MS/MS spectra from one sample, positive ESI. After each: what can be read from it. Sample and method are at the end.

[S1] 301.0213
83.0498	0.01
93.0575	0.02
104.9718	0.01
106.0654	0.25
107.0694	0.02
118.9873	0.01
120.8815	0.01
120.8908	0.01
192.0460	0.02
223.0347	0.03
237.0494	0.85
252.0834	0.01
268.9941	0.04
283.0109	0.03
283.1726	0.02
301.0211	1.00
The ion is C8H16KNaO6P+. This ion alone may not settle the call. tR 1.5 min.

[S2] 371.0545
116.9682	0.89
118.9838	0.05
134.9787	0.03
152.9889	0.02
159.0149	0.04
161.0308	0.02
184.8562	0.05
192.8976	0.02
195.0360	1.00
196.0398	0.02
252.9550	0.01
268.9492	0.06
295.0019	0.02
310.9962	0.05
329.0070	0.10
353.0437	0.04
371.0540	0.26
Reads as metal adduct ion. tR 1.5 min.

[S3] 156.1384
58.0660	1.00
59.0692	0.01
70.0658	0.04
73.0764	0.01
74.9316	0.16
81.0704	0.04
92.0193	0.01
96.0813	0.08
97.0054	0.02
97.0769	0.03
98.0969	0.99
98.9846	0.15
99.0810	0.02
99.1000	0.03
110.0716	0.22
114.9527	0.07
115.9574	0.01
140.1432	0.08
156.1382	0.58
[M+H]+ of C9H17NO; best candidate, uncertain: Triacetonamine, CC1(C)CC(=O)CC(C)(C)N1. tR 1.5 min.
Assigned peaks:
- m/z 58.0660 C3H8N+
- m/z 96.0813 C6H10N+
- m/z 98.0969 C6H12N+
- m/z 156.1382 C9H18NO+ precursor
Possible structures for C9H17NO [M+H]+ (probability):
- Triacetonamine, CC1(C)CC(=O)CC(C)(C)N1 65%
- something else 35%

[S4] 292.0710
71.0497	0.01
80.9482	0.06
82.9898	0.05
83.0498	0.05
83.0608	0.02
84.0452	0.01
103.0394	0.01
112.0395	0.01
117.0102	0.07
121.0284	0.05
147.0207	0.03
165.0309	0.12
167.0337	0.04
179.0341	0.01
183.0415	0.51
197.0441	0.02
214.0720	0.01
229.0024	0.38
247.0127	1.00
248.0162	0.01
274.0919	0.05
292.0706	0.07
Reads as calcium adduct ion (CaC9H18NO7+). tR 1.6 min.

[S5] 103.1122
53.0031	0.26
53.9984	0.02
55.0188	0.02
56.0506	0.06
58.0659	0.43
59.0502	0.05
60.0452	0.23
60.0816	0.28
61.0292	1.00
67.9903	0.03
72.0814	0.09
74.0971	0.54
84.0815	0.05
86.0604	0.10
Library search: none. Formula: undetermined. By mass alone: 74.0971 C4H12N+, 72.0814 C4H10N+. tR 1.6 min.

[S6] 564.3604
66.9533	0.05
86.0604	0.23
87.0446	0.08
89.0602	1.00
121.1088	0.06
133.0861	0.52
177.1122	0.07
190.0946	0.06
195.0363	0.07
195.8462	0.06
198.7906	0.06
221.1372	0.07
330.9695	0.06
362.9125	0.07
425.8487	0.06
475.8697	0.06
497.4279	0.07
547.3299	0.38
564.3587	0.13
The ion is C24H54NO13+. A better scan would help confirm this. tR 1.6 min.
Assigned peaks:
- m/z 87.0446 C4H7O2+
- m/z 89.0602 C4H9O2+
- m/z 133.0861 C6H13O3+
- m/z 177.1122 C8H17O4+
- m/z 564.3587 C24H54NO13+ precursor

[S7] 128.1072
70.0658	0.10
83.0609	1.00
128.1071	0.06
The ion is C7H14NO+. A better scan would help confirm this. Much of the strong signal is not assigned to this ion. tR 1.6 min.

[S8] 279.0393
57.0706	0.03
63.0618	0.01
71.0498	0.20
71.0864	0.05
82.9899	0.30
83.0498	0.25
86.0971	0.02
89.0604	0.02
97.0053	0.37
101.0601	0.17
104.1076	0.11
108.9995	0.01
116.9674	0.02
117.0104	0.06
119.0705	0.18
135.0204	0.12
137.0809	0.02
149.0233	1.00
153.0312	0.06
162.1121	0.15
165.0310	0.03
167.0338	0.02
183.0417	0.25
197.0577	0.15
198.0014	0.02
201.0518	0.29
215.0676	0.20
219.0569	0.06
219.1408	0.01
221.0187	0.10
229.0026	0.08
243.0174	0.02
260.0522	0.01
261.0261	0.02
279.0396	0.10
The ion is C8H17KO6P+. This ion alone may not settle the call. tR 1.6 min.
Assigned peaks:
- m/z 71.0498 C4H7O+
- m/z 71.0864 C5H11+
- m/z 83.0498 C5H7O+
- m/z 101.0601 C5H9O2+
- m/z 119.0705 C5H11O3+
- m/z 215.0676 C6H16O6P+
- m/z 229.0026 C7H11KO4P+
- m/z 279.0396 C8H17KO6P+ precursor

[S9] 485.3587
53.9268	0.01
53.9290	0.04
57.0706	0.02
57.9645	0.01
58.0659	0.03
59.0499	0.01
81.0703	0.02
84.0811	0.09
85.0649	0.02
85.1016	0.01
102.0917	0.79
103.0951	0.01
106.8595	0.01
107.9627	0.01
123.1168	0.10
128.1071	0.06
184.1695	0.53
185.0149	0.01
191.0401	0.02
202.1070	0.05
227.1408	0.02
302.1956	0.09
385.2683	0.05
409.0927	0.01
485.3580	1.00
[M+H]+ of C26H48N2O6; a weak lead is CC1(C)CC(OC(=O)CCC(=O)OC2CC(C)(C)N(CCO)C(C)(C)C2)CC(C)(C)N1CCO or something close to it. tR 1.6 min.
Assigned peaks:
- m/z 84.0811 C5H10N+
- m/z 102.0917 C5H12NO+
- m/z 123.1168 C9H15+
- m/z 128.1071 C7H14NO+
- m/z 184.1695 C11H22NO+
- m/z 485.3580 C26H49N2O6+ precursor
Possible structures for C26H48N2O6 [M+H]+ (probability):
- CC1(C)CC(OC(=O)CCC(=O)OC2CC(C)(C)N(CCO)C(C)(C)C2)CC(C)(C)N1CCO 40%
- CCON1C(C)(C)CC(OC(=O)CCC(=O)OC2CC(C)(C)N(OCC)C(C)(C)C2)CC1(C)C 3%
- CC1(C)CC(O)CC(C)(C)N1CCOC(=O)CCC(=O)OC1CC(C)(C)N(CCO)C(C)(C)C1 (in silico) 3%
- CC(O)N1C(C)(C)CC(OC(=O)CCC(=O)OC2CC(C)(C)N(C(C)O)C(C)(C)C2)CC1(C)C 3%
- something else 51%

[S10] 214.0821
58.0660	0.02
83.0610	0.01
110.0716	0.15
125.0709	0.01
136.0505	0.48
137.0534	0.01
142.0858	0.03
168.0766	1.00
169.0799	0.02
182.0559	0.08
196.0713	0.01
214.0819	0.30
Likely 3-(1H-imidazol-5-yl)-2-(methoxycarbonylamino)propanoic acid, COC(=O)NC(Cc1cnc[nH]1)C(=O)O (C8H11N3O4, [M+H]+). Class: Carboxylic acids and derivatives. tR 1.6 min.
Assigned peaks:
- m/z 110.0716 C5H8N3+ histidine immonium
- m/z 136.0505 C6H6N3O+
- m/z 168.0766 C7H10N3O2+
- m/z 182.0559 C7H8N3O3+
- m/z 214.0819 C8H12N3O4+ precursor
Possible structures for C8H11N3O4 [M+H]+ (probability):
- 3-(1H-imidazol-5-yl)-2-(methoxycarbonylamino)propanoic acid, COC(=O)NC(Cc1cnc[nH]1)C(=O)O 75%
- something else 25%

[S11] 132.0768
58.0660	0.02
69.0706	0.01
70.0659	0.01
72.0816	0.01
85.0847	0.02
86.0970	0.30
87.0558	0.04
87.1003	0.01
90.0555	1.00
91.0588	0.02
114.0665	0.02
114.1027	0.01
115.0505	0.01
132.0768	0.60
Likely Creatine, CN(CC(=O)O)C(=N)N (C4H9N3O2, [M+H]+). tR 1.6 min.
Assigned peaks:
- m/z 87.0558 C3H7N2O+
- m/z 90.0555 C3H8NO2+
- m/z 132.0768 C4H10N3O2+ precursor
Possible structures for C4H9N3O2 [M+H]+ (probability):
- Creatine, CN(CC(=O)O)C(=N)N 89%
- something else 11%

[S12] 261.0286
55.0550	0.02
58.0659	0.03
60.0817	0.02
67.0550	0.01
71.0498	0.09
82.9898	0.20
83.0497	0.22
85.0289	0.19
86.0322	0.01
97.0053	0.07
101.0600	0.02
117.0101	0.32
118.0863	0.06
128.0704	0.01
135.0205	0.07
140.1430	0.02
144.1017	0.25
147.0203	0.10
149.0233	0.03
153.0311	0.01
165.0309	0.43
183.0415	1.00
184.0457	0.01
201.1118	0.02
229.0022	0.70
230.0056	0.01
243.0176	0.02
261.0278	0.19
Reads as calcium adduct ion (CaC8H13O7+). tR 1.6 min.

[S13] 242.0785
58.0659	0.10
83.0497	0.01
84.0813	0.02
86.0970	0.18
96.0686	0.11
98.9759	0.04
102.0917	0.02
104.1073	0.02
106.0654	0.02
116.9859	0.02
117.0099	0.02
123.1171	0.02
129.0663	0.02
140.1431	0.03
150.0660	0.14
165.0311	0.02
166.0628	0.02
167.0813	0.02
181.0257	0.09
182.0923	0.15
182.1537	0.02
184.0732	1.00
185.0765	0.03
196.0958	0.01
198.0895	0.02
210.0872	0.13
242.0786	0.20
Best ion formula, uncertain: C7H17NO6P+. A better scan would help confirm this. tR 1.6 min.
Assigned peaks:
- m/z 58.0659 C3H8N+
- m/z 86.0970 C5H12N+
- m/z 181.0257 C5H10O5P+
- m/z 184.0732 C5H15NO4P+
- m/z 242.0786 C7H17NO6P+ precursor
Possible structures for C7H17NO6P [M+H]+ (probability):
- C[N+](C)(C)CCOP(=O)(O)OCC(=O)O 24%
- something else 76%

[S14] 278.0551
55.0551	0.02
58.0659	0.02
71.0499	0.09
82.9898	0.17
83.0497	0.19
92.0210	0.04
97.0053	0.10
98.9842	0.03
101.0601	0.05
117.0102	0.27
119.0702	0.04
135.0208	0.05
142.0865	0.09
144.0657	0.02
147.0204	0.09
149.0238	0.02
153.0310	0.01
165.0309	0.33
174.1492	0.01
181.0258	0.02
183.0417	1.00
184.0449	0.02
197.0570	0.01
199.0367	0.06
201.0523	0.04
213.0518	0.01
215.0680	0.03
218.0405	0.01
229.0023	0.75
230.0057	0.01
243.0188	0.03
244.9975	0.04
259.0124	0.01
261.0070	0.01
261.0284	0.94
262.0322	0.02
Best ion formula, uncertain: C6H18NO7P2+. tR 1.6 min.

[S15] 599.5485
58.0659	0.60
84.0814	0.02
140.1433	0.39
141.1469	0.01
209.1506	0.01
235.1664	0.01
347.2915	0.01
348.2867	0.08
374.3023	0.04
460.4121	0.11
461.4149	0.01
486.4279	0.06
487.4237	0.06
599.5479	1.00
Best ion formula, uncertain: C35H67N8+. tR 1.6 min.
Assigned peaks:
- m/z 58.0659 C3H8N+
- m/z 140.1433 C9H18N+
- m/z 487.4237 C27H51N8+
- m/z 599.5479 C35H67N8+ precursor
Possible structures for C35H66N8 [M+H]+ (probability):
- CC(C)(C)CC(C)(C)Nc1nc2nc(n1)N(C1CC(C)(C)NC(C)(C)C1)CCCCCCN2C1CC(C)(C)NC(C)(C)C1 16%
- Cc1nc(NC2CCCCC2)nc(N(CCCCCCN(C)C2CC(C)(C)NC(C)(C)C2)C2CC(C)(C)NC(C)(C)C2)n1 10%
- something else 74%

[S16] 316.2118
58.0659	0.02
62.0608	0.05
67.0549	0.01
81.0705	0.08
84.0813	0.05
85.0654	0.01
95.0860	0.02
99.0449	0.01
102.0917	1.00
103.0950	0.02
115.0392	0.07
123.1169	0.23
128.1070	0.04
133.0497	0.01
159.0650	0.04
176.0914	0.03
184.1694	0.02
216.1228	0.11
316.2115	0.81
Likely formula C16H29NO5 ([M+H]+, ion C16H30NO5+). tR 1.6 min.
Assigned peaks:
- m/z 62.0608 C2H8NO+
- m/z 81.0705 C6H9+
- m/z 84.0813 C5H10N+
- m/z 102.0917 C5H12NO+
- m/z 115.0392 C5H7O3+
- m/z 123.1169 C9H15+
- m/z 159.0650 C7H11O4+
- m/z 216.1228 C10H18NO4+
- m/z 316.2115 C16H30NO5+ precursor
Possible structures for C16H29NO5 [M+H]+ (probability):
- COC(=O)CCC(=O)OCCN1C(C)(C)CC(O)CC1(C)C 11%
- CC1(C)CC(OC(=O)CCCC(=O)O)CC(C)(C)N1CCO (in silico) 3%
- COC(=O)CCC(=O)OC1CC(C)(C)N(CCO)C(C)(C)C1 (in silico) 3%
- something else 83%

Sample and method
Source: Homo sapiens
Acquired on: Q-Exactive MS
Study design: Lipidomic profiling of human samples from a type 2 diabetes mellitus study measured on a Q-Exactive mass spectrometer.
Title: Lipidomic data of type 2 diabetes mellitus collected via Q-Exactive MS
